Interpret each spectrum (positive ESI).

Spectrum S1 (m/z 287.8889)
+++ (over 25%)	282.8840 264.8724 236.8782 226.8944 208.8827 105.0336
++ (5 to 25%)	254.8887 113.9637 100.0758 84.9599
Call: Reads as inorganic or metal-containing ion. Confidence 0.80. It comes off at 504 s.

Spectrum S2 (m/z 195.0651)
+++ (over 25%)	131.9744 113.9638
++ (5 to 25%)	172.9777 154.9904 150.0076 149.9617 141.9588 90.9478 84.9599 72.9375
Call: Likely formula C10H10O4 ([M+H]+, ion C10H11O4+). Much of the strong signal is not assigned to this ion. It comes off at 470 s.

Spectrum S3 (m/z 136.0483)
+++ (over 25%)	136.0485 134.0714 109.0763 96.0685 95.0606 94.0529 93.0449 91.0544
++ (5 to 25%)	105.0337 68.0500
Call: Composition C4H7N3NaO+; not identified further. This ion alone may not settle the call. It comes off at 401 s.

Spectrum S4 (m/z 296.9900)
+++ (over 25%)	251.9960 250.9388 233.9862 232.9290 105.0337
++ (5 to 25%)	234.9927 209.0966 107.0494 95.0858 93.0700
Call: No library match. No formula scored well. Small ions: 95.0858 C7H11+, 93.0700 C7H9+. It comes off at 503 s.

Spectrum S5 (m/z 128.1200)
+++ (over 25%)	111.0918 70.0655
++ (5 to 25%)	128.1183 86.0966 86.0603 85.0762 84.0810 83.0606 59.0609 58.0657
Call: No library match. No formula scored well. Small ions: 111.0918 C6H11N2+, 86.0966 C5H12N+, 85.0762 C4H9N2+, 84.0810 C5H10N+, 83.0606 C4H7N2+, 70.0655 C4H8N+, 59.0609 C2H7N2+, 58.0657 C3H8N+. Possible markers: 70.0655 (proline immonium). It comes off at 452 s.

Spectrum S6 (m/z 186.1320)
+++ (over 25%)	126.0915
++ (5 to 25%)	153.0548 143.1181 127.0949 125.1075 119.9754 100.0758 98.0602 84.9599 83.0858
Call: Best ion formula, uncertain: C9H17N2O2+. What was isolated is the M+1 isotope of that ion. Confidence 0.70. It comes off at 492 s.

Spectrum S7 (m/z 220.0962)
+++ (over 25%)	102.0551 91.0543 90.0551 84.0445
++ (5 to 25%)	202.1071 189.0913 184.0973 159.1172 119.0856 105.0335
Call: Best ion formula, uncertain: C12H14NO3+. Confidence 0.85. It comes off at 521 s.
Peak formulas, by exact mass: 84.0445: C4H6NO+; 90.0551: C3H8NO2+; 91.0543: C7H7+; 102.0551: C4H8NO2+; 105.0335: C7H5O+; 119.0856: C9H11+

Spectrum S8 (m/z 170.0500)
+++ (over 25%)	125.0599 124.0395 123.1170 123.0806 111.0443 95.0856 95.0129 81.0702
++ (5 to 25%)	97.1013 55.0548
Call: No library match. No formula scored well. Small ions: 123.0806 C8H11O+, 95.0856 C7H11+, 81.0702 C6H9+, 55.0548 C4H7+. It comes off at 506 s.

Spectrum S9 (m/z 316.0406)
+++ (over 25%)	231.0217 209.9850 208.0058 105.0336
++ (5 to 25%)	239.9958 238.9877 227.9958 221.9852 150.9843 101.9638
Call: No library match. Formula candidates: C6H16NNaO10P+ (82% of fragment height). It comes off at 466 s.

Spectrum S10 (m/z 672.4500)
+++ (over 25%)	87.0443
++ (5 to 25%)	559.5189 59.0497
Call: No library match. No formula scored well. Small ions: 87.0443 C4H7O2+, 59.0497 C3H7O+. It comes off at 420 s.

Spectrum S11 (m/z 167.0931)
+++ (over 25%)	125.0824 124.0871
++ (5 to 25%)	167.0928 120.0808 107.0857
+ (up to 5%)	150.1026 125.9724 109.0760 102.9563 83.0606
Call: Best ion formula, uncertain: C7H11N4O+. Confidence 0.82. It comes off at 422 s.
Peak formulas, by exact mass: 83.0606: C4H7N2+ (C3H4N2O lost); 109.0760: C6H9N2+ (CH2N2O lost); 124.0871: C6H10N3+ (HNCO lost); 125.0824: C5H9N4+ (C2H2O lost); 167.0928: C7H11N4O+ (precursor)
Ranked candidates for C7H10N4O [M+H]+: CC(=O)Nc1nc(C)nc(C)n1 (in silico), p=13%; CC(=O)Nc1ncc(C)c(N)n1 (in silico), p=3%; something else, p=84%

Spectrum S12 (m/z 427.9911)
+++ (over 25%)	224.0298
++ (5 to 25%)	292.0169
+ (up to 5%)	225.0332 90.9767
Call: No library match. No formula scored well. It comes off at 458 s.

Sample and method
Organism: Homo sapiens
Instrument: Q Exactive
Preparation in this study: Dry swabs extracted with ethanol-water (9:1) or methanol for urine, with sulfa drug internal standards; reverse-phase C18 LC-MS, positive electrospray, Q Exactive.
Run details: extract: methanol; clinical group: healthy; method: C18 positive ESI, Q Exactive; material: urine
Title: Amerindians UrbanizationGradient
Tags: feces, urine, skin, urban
Accession: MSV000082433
